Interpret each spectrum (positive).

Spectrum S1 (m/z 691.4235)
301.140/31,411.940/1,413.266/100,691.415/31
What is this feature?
Best ion formula, uncertain: C40H60NaO8+. A better scan would help confirm this. Estimated probability 0.55. Retention time: 8.0 min.

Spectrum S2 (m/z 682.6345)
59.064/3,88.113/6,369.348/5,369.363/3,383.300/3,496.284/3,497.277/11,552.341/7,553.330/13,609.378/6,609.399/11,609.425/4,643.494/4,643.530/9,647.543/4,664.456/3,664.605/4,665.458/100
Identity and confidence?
Best ion formula, uncertain: C42H84NO5+. Retention time: 8.1 min.

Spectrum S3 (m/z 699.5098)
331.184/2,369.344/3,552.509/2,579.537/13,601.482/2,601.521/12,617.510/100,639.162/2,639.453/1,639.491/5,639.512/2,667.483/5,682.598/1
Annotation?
Likely inorganic or metal-containing ion. Estimated probability 0.80. Retention time: 8.1 min.

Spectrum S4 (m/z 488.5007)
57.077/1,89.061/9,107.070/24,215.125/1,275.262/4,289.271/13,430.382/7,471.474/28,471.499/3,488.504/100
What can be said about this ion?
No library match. No confident formula. Losses from the precursor: NH3 to 471.474. Fragments with one fitting formula: 107.070 C4H11O3+. Retention time: 8.2 min.

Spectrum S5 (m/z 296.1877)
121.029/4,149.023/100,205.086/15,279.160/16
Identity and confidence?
[M+NH4]+ of C16H22O4; probably Dibutyl phthalate, CCCCOC(=O)c1ccccc1C(=O)OCCCC or a near isomer. Estimated probability 0.90. Retention time: 8.4 min.
Structure candidates for C16H22O4 [M+NH4]+, most likely first: 0.45 Dibutyl phthalate, CCCCOC(=O)c1ccccc1C(=O)OCCCC; 0.03 Diisobutyl phthalate, CC(C)COC(=O)c1ccccc1C(=O)OCC(C)C; 0.52 other

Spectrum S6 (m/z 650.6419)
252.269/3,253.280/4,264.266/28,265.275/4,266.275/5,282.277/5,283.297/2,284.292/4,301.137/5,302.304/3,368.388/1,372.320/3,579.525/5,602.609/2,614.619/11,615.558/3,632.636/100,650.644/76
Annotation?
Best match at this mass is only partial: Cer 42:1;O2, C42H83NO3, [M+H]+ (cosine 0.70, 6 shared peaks). Formula candidates: C42H84NO3+, score 0.36. Losses from the precursor: 2 H2O to 614.619. Retention time: 8.5 min.

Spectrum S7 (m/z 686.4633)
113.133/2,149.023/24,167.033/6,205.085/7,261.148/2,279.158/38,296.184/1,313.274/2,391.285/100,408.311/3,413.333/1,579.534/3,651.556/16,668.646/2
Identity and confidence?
Best ion formula, uncertain: C40H64NO8+. Another ion of the same compound would help confirm this. Estimated probability 0.52. Retention time: 8.5 min.

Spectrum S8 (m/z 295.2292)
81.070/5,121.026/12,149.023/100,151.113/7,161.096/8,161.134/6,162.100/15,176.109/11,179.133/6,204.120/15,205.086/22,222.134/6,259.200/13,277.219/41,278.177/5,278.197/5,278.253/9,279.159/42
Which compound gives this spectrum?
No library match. No confident formula. Losses from the precursor: H2O to 277.219. Fragments with one fitting formula: 81.070 C6H9+. Retention time: 8.6 min.

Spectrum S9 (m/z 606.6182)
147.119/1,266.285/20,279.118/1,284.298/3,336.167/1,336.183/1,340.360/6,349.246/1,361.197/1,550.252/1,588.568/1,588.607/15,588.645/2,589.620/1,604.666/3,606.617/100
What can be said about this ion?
Tentatively the lipid Cer 40:0;O2 (C40H81NO3, [M+H-H2O]+). Another ion of the same compound would help confirm this. Estimated probability 0.52. Retention time: 8.7 min.

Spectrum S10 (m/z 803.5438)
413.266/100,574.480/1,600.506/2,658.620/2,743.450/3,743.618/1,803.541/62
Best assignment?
Best ion formula, uncertain: C48H76NaO8+. Estimated probability 0.74. Retention time: 8.8 min.

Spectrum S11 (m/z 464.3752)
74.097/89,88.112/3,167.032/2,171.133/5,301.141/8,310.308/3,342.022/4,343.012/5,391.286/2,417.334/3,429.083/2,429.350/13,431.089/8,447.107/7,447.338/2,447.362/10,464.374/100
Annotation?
Best ion formula, uncertain: C28H50NO4+. A better scan would help confirm this. Estimated probability 0.74. Retention time: 8.9 min.

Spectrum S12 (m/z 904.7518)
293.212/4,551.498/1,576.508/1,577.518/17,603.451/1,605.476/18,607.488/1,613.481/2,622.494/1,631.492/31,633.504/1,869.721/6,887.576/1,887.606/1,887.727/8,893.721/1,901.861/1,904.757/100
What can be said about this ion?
Assigned ions: 887.727 C55H99O8+, 869.721 C55H97O7+, 631.492 C39H67O6+, 605.476 C37H65O6+, 577.518 C37H69O4+, 293.212 C18H29O3+. Best ion formula, uncertain: C55H102NO8+. Retention time: 9.1 min.

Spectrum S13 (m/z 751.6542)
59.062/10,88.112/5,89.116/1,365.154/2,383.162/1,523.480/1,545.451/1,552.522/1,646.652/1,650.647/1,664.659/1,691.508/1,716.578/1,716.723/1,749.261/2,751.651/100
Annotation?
The ion is C45H87N2O6+. Another ion of the same compound would help confirm this. Retention time: 9.3 min.

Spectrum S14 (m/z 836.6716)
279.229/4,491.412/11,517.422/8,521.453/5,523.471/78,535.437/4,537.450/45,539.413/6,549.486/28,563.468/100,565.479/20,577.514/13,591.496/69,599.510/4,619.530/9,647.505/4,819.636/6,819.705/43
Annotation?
Fragments: 591.496 C37H67O5+, 565.479 C35H65O5+, 563.468 C35H63O5+, 549.486 C35H65O4+, 537.450 C33H61O5+, 523.471 C33H63O4+. Best ion formula, uncertain: C53H90NO6+. Retention time: 9.3 min.

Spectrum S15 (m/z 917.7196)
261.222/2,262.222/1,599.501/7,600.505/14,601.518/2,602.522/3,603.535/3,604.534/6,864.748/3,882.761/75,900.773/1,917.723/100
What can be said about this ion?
The ion is C57H98NaO7+. Another ion of the same compound would help confirm this. Retention time: 9.4 min.

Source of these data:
Run details: run type: pooled QC
Dataset: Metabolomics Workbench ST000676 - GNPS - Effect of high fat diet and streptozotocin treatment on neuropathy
Keywords: Metabolomics Workbench, ST000676, MS analysis
Repository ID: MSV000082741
